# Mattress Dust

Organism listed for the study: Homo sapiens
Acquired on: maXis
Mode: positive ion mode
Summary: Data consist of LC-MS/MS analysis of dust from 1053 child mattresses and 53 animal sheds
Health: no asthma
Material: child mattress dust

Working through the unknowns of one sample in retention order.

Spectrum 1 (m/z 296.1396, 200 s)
{119.0571, 5%};
{120.0800, 5%} (C8H10N+);
{145.0533, 3%};
{145.0742, 5%} (C9H9N2+);
{148.0741, 13%} (C9H10NO+);
{180.0810, 3%};
{195.0921, 37%} (C13H11N2+);
{196.0946, 8%};
{266.1289, 100%} (C16H16N3O+ loss of CH2O);
{267.1327, 22%};
{268.1381, 5%};
{278.1268, 4%};
{296.1400, 28%} (C17H18N3O2+ (precursor))
What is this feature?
Tentative composition C17H18N3O2+. Estimated probability 0.86.

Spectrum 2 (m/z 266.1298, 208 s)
{195.0921, 100%} (C13H11N2+ loss of C3H5NO);
{196.0947, 15%};
{266.1292, 25%} (C16H16N3O+ (precursor))
What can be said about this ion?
Ion C16H16N3O+, likely [M+H]+ of C16H15N3O; structure open. Estimated probability 0.86.

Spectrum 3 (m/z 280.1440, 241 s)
{92.0479, 3%};
{168.0813, 5%} (C12H10N+);
{195.0910, 100%} (C13H11N2+ loss of C4H7NO);
{196.0934, 10%};
{212.1182, 3%};
{280.1447, 23%} (C17H18N3O+ (precursor))
What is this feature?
Ion C17H18N3O+, likely [M+H]+ of C17H17N3O; structure open. Estimated probability 0.78.
Candidates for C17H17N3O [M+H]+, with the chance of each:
  CN1CCN2c3ncccc3Cc3ccccc3C2C1=O: 0.22
  other: 0.78

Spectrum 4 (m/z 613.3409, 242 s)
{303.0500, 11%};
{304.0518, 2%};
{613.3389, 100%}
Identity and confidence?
Ion formula C26H54NaO14+; adduct and structure open. This ion alone may not settle the call.

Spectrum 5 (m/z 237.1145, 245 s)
{92.0464, 2%};
{117.0445, 3%};
{119.0609, 6%} (C7H7N2+);
{144.0552, 30%} (C8H6N3+ loss of C6H7N);
{145.0562, 2%};
{166.0671, 2%};
{193.0752, 5%} (C13H9N2+ loss of CH4N2);
{195.0912, 7%} (C13H11N2+ loss of CH2N2);
{196.0958, 3%};
{220.0877, 86%} (C14H10N3+ loss of NH3);
{221.0910, 11%};
{237.1142, 100%} (C14H13N4+ (precursor))
Which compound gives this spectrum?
Tentative composition C14H13N4+. Estimated probability 0.56.
Candidates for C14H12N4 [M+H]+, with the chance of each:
  2-N-phenylquinazoline-2,4-diamine, Nc1nc(Nc2ccccc2)nc2ccccc12: 0.29
  other: 0.71

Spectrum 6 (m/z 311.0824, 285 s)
{92.0487, 9%} (C6H6N+);
{108.0432, 36%} (C6H6NO+);
{124.0472, 5%};
{141.0527, 9%};
{154.0613, 17%} (C6H8N3O2+);
{155.0691, 8%} (C8H11O3+);
{156.0113, 35%} (C6H6NO2S+);
{156.0764, 100%} (C6H10N3O2+);
{157.0150, 6%};
{157.0802, 7%};
{173.0585, 17%};
{218.0227, 12%} (C6H8N3O4S+ loss of C6H7N);
{245.1032, 15%} (C12H13N4O2+ loss of H2O2S);
{311.0819, 19%} (C12H15N4O4S+ (precursor))
Best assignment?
[M+H]+ of C12H14N4O4S, probably Sulfadimethoxine, COc1cc(NS(=O)(=O)c2ccc(N)cc2)nc(OC)n1. Class: Benzene and substituted derivatives. Estimated probability 0.78.
Candidates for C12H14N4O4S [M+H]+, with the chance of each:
  Sulfadimethoxine, COc1cc(NS(=O)(=O)c2ccc(N)cc2)nc(OC)n1: 0.78
  sulphamoprine, COc1cc(OC)nc(NS(=O)(=O)c2ccc(N)cc2)n1: 0.09
  Sulfadoxine, COc1ncnc(NS(=O)(=O)c2ccc(N)cc2)c1OC: 0.05
  other: 0.08

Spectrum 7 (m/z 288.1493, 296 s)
{171.1395, 5%};
{195.0910, 100%} (C13H11N2+ loss of C6H7N);
{196.0952, 18%};
{288.1490, 31%} (C19H18N3+ (precursor))
Annotation?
[M+H]+ of C19H17N3; best candidate, uncertain: C.I. Basic Red 9, N=C1C=CC(=C(c2ccc(N)cc2)c2ccc(N)cc2)C=C1. Estimated probability 0.57.
Candidates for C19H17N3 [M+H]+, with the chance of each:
  C.I. Basic Red 9, N=C1C=CC(=C(c2ccc(N)cc2)c2ccc(N)cc2)C=C1: 0.57
  Triphenylguanidine, c1ccc(N=C(Nc2ccccc2)Nc2ccccc2)cc1: 0.04
  N=C1C=CC(=C(c2cccc(N)c2)c2cccc(N)c2)C=C1: 0.03
  other: 0.36

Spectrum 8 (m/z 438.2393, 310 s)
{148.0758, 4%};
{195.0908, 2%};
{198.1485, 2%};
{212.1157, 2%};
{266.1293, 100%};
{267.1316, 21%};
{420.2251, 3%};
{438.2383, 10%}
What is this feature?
Candidate ion formulas, none certain: C25H32N3O4+ (95% of fragment height). If right, neutral C25H31N3O4, [M+H]+. Under C25H32N3O4+: fragment formulas: 266.1293 C16H16N3O+, 148.0758 C9H10NO+.

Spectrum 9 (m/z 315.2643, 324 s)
{155.1414, 17%} (C10H19O+);
{212.2008, 100%} (C13H26NO+);
{213.2034, 15%};
{214.2065, 2%};
{313.1954, 3%}
Best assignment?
[M+H]+ of C17H34N2O3; best candidate, uncertain: 2-[3-(decanoylamino)propyl-dimethylazaniumyl]acetate, CCCCCCCCCC(=O)NCCC[N+](C)(C)CC(=O)[O-]. Estimated probability 0.54.
Candidates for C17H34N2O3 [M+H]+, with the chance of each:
  2-[3-(decanoylamino)propyl-dimethylazaniumyl]acetate, CCCCCCCCCC(=O)NCCC[N+](C)(C)CC(=O)[O-]: 0.54
  other: 0.46

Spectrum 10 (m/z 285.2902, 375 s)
{109.1012, 6%} (C8H13+);
{123.1172, 3%};
{165.1681, 3%};
{183.1741, 11%} (C12H23O+);
{240.2321, 100%} (C15H30NO+ loss of C2H7N);
{241.2355, 18%};
{242.2400, 3%};
{285.2884, 11%} (C17H37N2O+ (precursor))
Annotation?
Likely N-[3-(Dimethylamino)propyl]dodecanamide, CCCCCCCCCCCC(=O)NCCCN(C)C or a close isomer (C17H36N2O, [M+H]+). Class: Fatty Acyls. Estimated probability 0.90.
Candidates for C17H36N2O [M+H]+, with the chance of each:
  N-[3-(Dimethylamino)propyl]dodecanamide, CCCCCCCCCCCC(=O)NCCCN(C)C: 0.90
  other: 0.10

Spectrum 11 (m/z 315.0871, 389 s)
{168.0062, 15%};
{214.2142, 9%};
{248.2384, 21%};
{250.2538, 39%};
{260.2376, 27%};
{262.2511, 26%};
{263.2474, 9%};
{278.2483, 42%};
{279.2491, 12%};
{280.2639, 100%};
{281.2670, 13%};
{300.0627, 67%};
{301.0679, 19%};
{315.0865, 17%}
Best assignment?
Tentative composition C17H15O6+. A better scan would help confirm this. Some main peaks are unassigned, so the spectrum may be mixed.

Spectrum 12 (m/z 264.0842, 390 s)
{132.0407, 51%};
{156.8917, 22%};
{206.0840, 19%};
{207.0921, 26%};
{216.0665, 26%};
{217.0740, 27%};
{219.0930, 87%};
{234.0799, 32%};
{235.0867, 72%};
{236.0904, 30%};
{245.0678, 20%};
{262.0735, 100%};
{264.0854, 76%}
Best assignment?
Probably not a sample metabolite as such: calcium adduct ion, CaC11H18N3S+. Estimated probability 0.65.

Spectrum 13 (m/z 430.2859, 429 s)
{119.0588, 5%} (C7H7N2+);
{136.9204, 9%};
{154.9315, 5%};
{172.9440, 2%};
{203.1426, 14%} (C14H19O+);
{212.1186, 48%} (C13H14N3+);
{213.1202, 6%};
{219.1746, 100%} (C15H23O+);
{220.1777, 17%};
{221.1777, 2%};
{341.1293, 3%};
{430.2836, 7%} (C28H36N3O+ (precursor))
What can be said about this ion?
Tentative composition C28H36N3O+. Estimated probability 0.63.
Candidates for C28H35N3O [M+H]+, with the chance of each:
  CC(C)(C)c1cc(CNC(=Nc2ccccc2)Nc2ccccc2)cc(C(C)(C)C)c1O (in silico): 0.13
  other: 0.87

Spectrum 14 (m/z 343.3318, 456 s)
{255.2324, 14%} (C16H31O2+ loss of C4H12N2);
{282.2799, 100%} (C18H36NO+ loss of C2H7NO);
{283.2837, 26%};
{284.2877, 5%};
{326.3058, 20%} (C20H40NO2+ loss of NH3);
{327.3094, 6%};
{343.3272, 4%}
What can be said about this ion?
Ion C20H43N2O2+, likely [M+H]+ of C20H42N2O2; structure open. Estimated probability 0.99.
Candidates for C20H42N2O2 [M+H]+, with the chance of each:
  N-[2-(2-hydroxyethylamino)ethyl]hexadecanamide, CCCCCCCCCCCCCCCC(=O)NCCNCCO: 0.30
  CCCCCCCCCCCCCCCC(=O)N(CCN)CCO (in silico): 0.09
  other: 0.61

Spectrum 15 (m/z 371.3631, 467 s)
{282.2786, 100%} (C18H36NO+ loss of C4H11NO);
{283.2812, 25%};
{284.2864, 5%};
{308.2949, 35%} (C20H38NO+ loss of C2H9NO);
{309.3011, 9%};
{353.3185, 6%}
What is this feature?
Ion C22H47N2O2+, likely [M+H]+ of C22H46N2O2; structure open. A better scan would help confirm this. Estimated probability 0.92.
Candidates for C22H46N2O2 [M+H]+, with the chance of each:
  N-[2-(2-hydroxyethylamino)ethyl]octadecanamide, CCCCCCCCCCCCCCCCCC(=O)NCCNCCO: 0.30
  N-(2-aminoethyl)-N-(2-hydroxyethyl)octadecanamide, CCCCCCCCCCCCCCCCCC(=O)N(CCN)CCO: 0.03
  other: 0.67

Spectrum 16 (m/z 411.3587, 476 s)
{110.0572, 4%};
{124.0735, 25%};
{125.0589, 30%} (C7H9O2+);
{152.0689, 35%} (C8H10NO2+);
{153.0547, 91%} (C8H9O3+);
{154.0594, 17%};
{169.0942, 4%};
{170.0812, 100%} (C8H12NO3+);
{171.0836, 19%};
{187.1051, 11%};
{281.2221, 5%} (C16H29N2O2+);
{282.2071, 5%} (C16H28NO3+);
{299.2317, 15%} (C16H31N2O3+);
{371.1641, 5%}
What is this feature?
Tentative composition C24H47N2O3+. This ion alone may not settle the call. Estimated probability 0.59.

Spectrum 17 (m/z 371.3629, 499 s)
{283.2631, 69%} (C18H35O2+ loss of C4H12N2);
{284.2643, 18%};
{285.2699, 2%};
{310.3098, 100%} (C20H40NO+ loss of C2H7NO);
{311.3122, 23%};
{312.3127, 3%};
{354.3348, 13%} (C22H44NO2+ loss of NH3);
{355.3407, 4%}
Best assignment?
Ion C22H47N2O2+, likely [M+H]+ of C22H46N2O2; structure open. Estimated probability 0.98.
Candidates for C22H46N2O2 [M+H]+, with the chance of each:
  N-[2-(2-hydroxyethylamino)ethyl]octadecanamide, CCCCCCCCCCCCCCCCCC(=O)NCCNCCO: 0.30
  N-(2-aminoethyl)-N-(2-hydroxyethyl)octadecanamide, CCCCCCCCCCCCCCCCCC(=O)N(CCN)CCO: 0.03
  other: 0.67

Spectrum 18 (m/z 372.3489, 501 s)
{109.1015, 3%};
{264.2639, 3%};
{283.2626, 100%} (C18H35O2+ loss of C4H11NO);
{284.2664, 25%};
{310.3093, 51%} (C20H40NO+ loss of C2H6O2);
{311.3123, 21%};
{354.3380, 7%} (C22H44NO2+ loss of H2O);
{355.3398, 3%};
{372.3480, 8%} (C22H46NO3+ (precursor))
Best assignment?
Ion C22H46NO3+, likely [M+H]+ of C22H45NO3; structure open. Estimated probability 0.82.
Candidates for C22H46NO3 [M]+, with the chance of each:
  2-hexadecanoyloxyethyl-(2-hydroxyethyl)-dimethylazanium, CCCCCCCCCCCCCCCC(=O)OCC[N+](C)(C)CCO: 0.11
  other: 0.89

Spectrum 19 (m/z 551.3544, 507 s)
{199.0968, 2%} (C10H15O4+);
{465.2446, 6%} (C25H37O8+ loss of C6H14);
{551.3558, 100%} (C31H51O8+ (precursor))
Which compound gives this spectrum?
Tentative composition C31H51O8+. A better scan would help confirm this. Estimated probability 0.82.

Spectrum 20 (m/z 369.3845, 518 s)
{324.3266, 100%} (C21H42NO+ loss of C2H7N);
{325.3295, 20%};
{326.3318, 3%};
{369.3844, 21%} (C23H49N2O+ (precursor))
Annotation?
Likely Stearamidopropyl dimethylamine, CCCCCCCCCCCCCCCCCC(=O)NCCCN(C)C or a close isomer (C23H48N2O, [M+H]+). Class: Fatty Acyls. Estimated probability 0.80.
Candidates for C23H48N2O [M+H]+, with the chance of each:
  Stearamidopropyl dimethylamine, CCCCCCCCCCCCCCCCCC(=O)NCCCN(C)C: 0.80
  other: 0.20

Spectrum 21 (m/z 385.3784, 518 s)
{142.9371, 8%};
{297.2774, 5%} (C19H37O2+ loss of C4H12N2);
{324.3261, 100%} (C21H42NO+ loss of C2H7NO);
{325.3308, 29%};
{326.3291, 6%};
{383.1795, 18%}
Identity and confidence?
Ion C23H49N2O2+, likely [M+H]+ of C23H48N2O2; structure open. Estimated probability 0.71.
Candidates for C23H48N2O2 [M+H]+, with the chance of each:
  N,N-dimethyl-3-(octadecanoylamino)propan-1-amine oxide, CCCCCCCCCCCCCCCCCC(=O)NCCC[N+](C)(C)[O-]: 0.49
  other: 0.51

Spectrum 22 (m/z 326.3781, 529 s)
{186.2207, 29%} (C12H28N+);
{187.2243, 3%};
{282.2867, 2%};
{326.3783, 100%} (C22H48N+ (precursor))
What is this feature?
Tentatively Didecyl-dimethylammonium, CCCCCCCCCC[N+](C)(C)CCCCCCCCCC or a related isomer (C22H48N, [M]+). Class: Organonitrogen compounds. Estimated probability 0.68.
Candidates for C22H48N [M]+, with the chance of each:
  Didecyl-dimethylammonium, CCCCCCCCCC[N+](C)(C)CCCCCCCCCC: 0.68
  dimethyl-bis(8-methylnonyl)azanium, CC(C)CCCCCCC[N+](C)(C)CCCCCCCC(C)C: 0.03
  other: 0.29

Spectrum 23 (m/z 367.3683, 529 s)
{113.0689, 3%};
{324.3269, 17%} (C21H42NO+ loss of C2H5N);
{325.3287, 3%};
{367.3683, 100%} (C23H47N2O+ (precursor))
What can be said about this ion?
Tentative composition C23H47N2O+. Estimated probability 0.59.

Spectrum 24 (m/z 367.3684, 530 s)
{324.3265, 16%} (C21H42NO+ loss of C2H5N);
{325.3257, 4%};
{367.3686, 100%} (C23H47N2O+ (precursor))
Annotation?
Tentative composition C23H47N2O+. Estimated probability 0.59.

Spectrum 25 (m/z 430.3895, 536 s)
{311.2955, 100%} (C20H39O2+);
{312.2972, 25%};
{313.2997, 2%};
{428.2109, 2%};
{430.3879, 15%} (C25H52NO4+ (precursor))
Which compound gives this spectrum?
Tentatively bis(2-hydroxyethyl)-methyl-(2-octadecanoyloxyethyl)azanium, CCCCCCCCCCCCCCCCCC(=O)OCC[N+](C)(CCO)CCO or a related isomer (C25H52NO4, [M]+). Estimated probability 0.62.
Candidates, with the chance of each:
  bis(2-hydroxyethyl)-methyl-(2-octadecanoyloxyethyl)azanium, CCCCCCCCCCCCCCCCCC(=O)OCC[N+](C)(CCO)CCO as [M]+: 0.62
  2-(2-prop-2-enoxyethoxy)ethyl octadecanoate, C=CCOCCOCCOC(=O)CCCCCCCCCCCCCCCCC as [M+NH4]+: 0.04
  2-[2-[2-(methylamino)ethoxy]ethoxy]ethyl octadecanoate, CCCCCCCCCCCCCCCCCC(=O)OCCOCCOCCNC as [M+H]+: 0.03
  other: 0.31

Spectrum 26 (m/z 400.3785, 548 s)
{311.2951, 100%} (C20H39O2+ loss of C4H11NO);
{312.2987, 21%};
{313.3018, 4%};
{400.3779, 17%} (C24H50NO3+ (precursor))
Best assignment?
Tentatively 2-hydroxyethyl-dimethyl-(2-octadecanoyloxyethyl)azanium, CCCCCCCCCCCCCCCCCC(=O)OCC[N+](C)(C)CCO or a related isomer (C24H50NO3, [M]+). Estimated probability 0.59.
Candidates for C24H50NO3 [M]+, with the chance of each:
  2-hydroxyethyl-dimethyl-(2-octadecanoyloxyethyl)azanium, CCCCCCCCCCCCCCCCCC(=O)OCC[N+](C)(C)CCO: 0.59
  other: 0.41

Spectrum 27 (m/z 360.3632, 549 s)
{91.0520, 20%};
{268.2992, 83%} (C18H38N+ loss of C7H8);
{269.3008, 15%};
{310.3479, 5%} (C21H44N+ loss of C4H2);
{340.3557, 8%};
{360.3615, 100%} (C25H46N+ (precursor))
Identity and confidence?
Likely Cetalkonium, CCCCCCCCCCCCCCCC[N+](C)(C)Cc1ccccc1 or a close isomer (C25H46N, [M]+). Estimated probability 0.83.
Candidates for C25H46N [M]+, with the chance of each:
  Cetalkonium, CCCCCCCCCCCCCCCC[N+](C)(C)Cc1ccccc1: 0.83
  other: 0.17

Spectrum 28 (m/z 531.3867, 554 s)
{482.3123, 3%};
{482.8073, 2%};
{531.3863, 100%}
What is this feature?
Tentative composition C27H56NaO8+. This ion alone may not settle the call.

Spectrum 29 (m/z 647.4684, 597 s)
{133.0857, 11%} (C6H13O3+);
{144.0733, 7%};
{166.0882, 11%};
{177.1105, 12%} (C8H17O4+);
{210.1099, 8%};
{221.1392, 6%} (C10H21O5+);
{289.1641, 4%};
{377.2131, 7%} (C16H34NaO8+);
{647.4698, 100%} (C33H68NaO10+ (precursor))
Best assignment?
Ion C33H68NaO10+, likely [M+Na]+ of C33H68O10; structure open. Estimated probability 0.76.
Candidates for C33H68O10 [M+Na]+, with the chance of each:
  CCCCCCCCCCCCCCCOCCOCCOCCOCCOCCOCCOCCOCCOCCO: 0.39
  CCCCCCCCCCCCCOCCOCCOCCOCCOCCOCCOCCOCCOCCOCC: 0.12
  CCCCCCCCCCCCOCC(C)OCC(C)OCC(C)OCCOCCOCCOCCOCCOCCO: 0.05
  other: 0.44
